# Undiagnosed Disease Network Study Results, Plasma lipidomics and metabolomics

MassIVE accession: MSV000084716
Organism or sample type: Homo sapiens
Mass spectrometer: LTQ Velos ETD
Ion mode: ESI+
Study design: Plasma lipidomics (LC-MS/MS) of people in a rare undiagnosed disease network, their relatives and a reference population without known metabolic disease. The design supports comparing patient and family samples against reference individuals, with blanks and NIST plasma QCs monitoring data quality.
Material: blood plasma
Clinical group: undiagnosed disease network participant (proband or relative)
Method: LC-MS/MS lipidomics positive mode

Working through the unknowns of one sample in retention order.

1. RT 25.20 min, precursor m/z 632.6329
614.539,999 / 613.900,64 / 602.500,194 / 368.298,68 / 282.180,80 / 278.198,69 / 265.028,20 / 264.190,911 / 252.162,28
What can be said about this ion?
Ion formula C42H82NO2+; adduct and structure open. A better scan would help confirm this. Much of the strong signal is not assigned to this ion.

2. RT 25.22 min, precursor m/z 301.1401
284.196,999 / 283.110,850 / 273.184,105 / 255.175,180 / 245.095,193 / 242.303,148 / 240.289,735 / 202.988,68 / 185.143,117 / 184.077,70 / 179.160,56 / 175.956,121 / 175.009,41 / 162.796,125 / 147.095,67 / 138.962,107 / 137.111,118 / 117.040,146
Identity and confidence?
Best ion formula, uncertain: C16H22NaO4+. A better scan would help confirm this.

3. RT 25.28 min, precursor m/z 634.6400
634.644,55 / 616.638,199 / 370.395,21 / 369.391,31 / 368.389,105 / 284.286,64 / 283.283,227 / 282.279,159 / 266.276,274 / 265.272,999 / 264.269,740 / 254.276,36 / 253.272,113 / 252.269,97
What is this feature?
Best ion formula, uncertain: C42H82NO2+. What was isolated is the M+2 isotope of that ion.

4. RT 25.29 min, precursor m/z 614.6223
614.624,179 <C42H80NO+ (precursor)> / 264.269,999 <C18H34N+>
What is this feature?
Likely the lipid Cer 42:1;O2 (C42H83NO3, [M+H-2H2O]+). (p = 0.88)

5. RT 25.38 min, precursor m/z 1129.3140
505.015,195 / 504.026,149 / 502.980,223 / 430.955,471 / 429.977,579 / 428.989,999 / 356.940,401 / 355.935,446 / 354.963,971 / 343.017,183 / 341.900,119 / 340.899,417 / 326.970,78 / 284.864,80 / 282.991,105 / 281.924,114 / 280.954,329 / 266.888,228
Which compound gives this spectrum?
Likely siloxane background ion. A better scan would help confirm this. (p = 0.93)

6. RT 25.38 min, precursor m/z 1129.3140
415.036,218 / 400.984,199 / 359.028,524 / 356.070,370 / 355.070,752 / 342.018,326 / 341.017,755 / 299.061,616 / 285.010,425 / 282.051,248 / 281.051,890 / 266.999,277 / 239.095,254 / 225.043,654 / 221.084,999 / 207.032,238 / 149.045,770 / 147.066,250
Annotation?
Low-mass fragments fit 149.045 C5H9O5+, 147.066 C6H11O4+.

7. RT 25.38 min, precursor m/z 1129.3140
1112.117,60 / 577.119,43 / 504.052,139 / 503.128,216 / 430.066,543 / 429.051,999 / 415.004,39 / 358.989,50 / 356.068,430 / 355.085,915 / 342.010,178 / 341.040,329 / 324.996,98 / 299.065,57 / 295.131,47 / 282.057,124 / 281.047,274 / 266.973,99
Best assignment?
Likely siloxane background ion. A better scan would help confirm this. (p = 0.93)

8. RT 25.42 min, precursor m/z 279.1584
149.023,999 <C8H5O3+ loss of C8H18O>
What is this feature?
[M+H]+ of C16H22O4; a weak lead is Dibutyl phthalate, CCCCOC(=O)c1ccccc1C(=O)OCCCC or something close to it. Class: Benzene and substituted derivatives. (p = 0.52).
Possible structures for C16H22O4 [M+H]+ (probability): 0.52 Dibutyl phthalate, CCCCOC(=O)c1ccccc1C(=O)OCCCC | 0.07 Diisobutyl phthalate, CC(C)COC(=O)c1ccccc1C(=O)OCC(C)C | 0.05 MEHP, CCCCC(CC)COC(=O)c1ccccc1C(=O)O | 0.36 not listed

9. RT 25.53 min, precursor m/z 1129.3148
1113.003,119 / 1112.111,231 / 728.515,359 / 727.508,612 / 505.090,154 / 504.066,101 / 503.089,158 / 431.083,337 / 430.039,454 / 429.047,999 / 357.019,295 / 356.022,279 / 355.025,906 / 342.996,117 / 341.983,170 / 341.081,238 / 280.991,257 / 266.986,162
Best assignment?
Likely siloxane background ion. A better scan would help confirm this. (p = 0.93)

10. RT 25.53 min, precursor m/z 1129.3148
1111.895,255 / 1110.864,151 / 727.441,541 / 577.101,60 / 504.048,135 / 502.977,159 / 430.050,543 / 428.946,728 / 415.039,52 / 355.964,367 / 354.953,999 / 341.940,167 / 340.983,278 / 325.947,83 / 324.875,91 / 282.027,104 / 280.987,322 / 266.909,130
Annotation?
Likely siloxane background ion. A better scan would help confirm this. (p = 0.93)

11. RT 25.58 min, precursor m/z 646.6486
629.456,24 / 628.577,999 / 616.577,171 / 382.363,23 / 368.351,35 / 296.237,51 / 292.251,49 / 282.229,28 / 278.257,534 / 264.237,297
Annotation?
Ion formula C43H84NO2+; adduct and structure open. A better scan would help confirm this. Much of the strong signal is not assigned to this ion.

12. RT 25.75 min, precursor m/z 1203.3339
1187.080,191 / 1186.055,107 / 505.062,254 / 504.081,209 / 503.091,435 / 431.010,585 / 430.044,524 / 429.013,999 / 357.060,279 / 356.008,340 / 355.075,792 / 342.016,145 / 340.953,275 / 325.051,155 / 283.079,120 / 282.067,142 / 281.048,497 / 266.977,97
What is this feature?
Likely siloxane background ion. A better scan would help confirm this. (p = 0.93)

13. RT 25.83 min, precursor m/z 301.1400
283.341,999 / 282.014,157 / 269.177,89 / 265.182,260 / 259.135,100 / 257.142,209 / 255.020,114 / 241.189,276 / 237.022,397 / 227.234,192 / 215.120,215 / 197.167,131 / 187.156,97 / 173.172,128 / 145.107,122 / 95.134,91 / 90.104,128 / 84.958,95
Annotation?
Best ion formula, uncertain: C16H22NaO4+. A better scan would help confirm this.

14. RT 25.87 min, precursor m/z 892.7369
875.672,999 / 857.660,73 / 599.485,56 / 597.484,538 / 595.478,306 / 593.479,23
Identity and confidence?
Ion formula C57H98NO6+; adduct and structure open. A better scan would help confirm this. Much of the strong signal is not assigned to this ion.

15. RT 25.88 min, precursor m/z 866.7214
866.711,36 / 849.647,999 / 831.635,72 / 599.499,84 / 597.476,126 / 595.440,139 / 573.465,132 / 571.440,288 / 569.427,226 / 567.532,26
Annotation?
Ion formula C55H96NO6+; adduct and structure open. A better scan would help confirm this. Much of the strong signal is not assigned to this ion.

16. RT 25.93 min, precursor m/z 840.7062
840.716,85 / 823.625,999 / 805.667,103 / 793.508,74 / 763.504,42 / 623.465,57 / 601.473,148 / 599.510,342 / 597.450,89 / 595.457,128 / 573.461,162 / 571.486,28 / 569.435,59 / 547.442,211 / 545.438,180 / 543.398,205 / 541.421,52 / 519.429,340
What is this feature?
Best ion formula, uncertain: C53H94NO6+. Much of the strong signal is not assigned to this ion.

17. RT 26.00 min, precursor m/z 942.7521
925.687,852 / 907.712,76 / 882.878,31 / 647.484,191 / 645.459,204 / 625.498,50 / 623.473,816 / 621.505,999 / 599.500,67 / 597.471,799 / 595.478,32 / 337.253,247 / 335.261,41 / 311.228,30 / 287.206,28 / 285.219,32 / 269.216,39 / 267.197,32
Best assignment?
Best ion formula, uncertain: C61H100NO6+.

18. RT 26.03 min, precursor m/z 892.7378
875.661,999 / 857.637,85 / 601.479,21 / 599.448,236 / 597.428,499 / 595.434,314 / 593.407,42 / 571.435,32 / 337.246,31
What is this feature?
Best ion formula, uncertain: C57H98NO6+. Much of the strong signal is not assigned to this ion.

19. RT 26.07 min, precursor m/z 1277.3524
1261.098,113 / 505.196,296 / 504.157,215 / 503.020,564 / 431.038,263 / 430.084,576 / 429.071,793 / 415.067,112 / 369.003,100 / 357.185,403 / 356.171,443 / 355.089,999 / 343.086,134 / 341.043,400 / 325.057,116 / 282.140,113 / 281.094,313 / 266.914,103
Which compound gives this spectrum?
Likely siloxane background ion. A better scan would help confirm this. (p = 0.93)

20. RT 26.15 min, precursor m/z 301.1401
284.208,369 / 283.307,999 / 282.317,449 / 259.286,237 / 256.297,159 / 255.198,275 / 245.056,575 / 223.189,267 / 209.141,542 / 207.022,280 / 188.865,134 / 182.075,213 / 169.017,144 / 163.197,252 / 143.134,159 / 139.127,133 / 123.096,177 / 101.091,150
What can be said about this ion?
Best ion formula, uncertain: C16H22NaO4+. A better scan would help confirm this.

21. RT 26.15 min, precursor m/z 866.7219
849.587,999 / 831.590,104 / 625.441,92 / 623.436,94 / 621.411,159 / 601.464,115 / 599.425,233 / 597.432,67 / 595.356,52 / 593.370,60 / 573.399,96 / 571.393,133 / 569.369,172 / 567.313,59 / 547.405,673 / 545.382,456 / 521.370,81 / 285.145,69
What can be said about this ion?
Best ion formula, uncertain: C55H96NO6+. Much of the strong signal is not assigned to this ion.

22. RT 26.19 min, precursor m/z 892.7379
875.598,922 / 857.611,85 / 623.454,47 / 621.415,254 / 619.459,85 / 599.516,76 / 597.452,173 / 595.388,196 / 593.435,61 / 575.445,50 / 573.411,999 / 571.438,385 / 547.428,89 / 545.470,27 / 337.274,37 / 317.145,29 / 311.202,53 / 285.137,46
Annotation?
Best ion formula, uncertain: C57H98NO6+.

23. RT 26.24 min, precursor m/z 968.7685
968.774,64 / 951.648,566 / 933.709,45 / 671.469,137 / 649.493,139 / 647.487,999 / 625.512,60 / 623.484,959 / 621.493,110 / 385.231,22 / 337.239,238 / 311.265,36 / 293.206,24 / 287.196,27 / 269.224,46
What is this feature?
Best ion formula, uncertain: C63H102NO6+.

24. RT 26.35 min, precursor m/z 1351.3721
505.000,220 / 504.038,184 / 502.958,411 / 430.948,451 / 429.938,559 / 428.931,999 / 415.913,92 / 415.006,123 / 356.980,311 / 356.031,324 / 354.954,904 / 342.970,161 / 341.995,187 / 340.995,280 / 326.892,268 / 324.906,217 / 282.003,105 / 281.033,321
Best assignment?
Likely siloxane background ion. A better scan would help confirm this. (p = 0.93)

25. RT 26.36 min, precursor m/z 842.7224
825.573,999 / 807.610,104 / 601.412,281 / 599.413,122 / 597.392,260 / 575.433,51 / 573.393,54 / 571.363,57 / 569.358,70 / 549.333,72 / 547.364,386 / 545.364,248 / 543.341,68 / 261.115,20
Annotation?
Ion formula C53H96NO6+; adduct and structure open. A better scan would help confirm this. Much of the strong signal is not assigned to this ion.
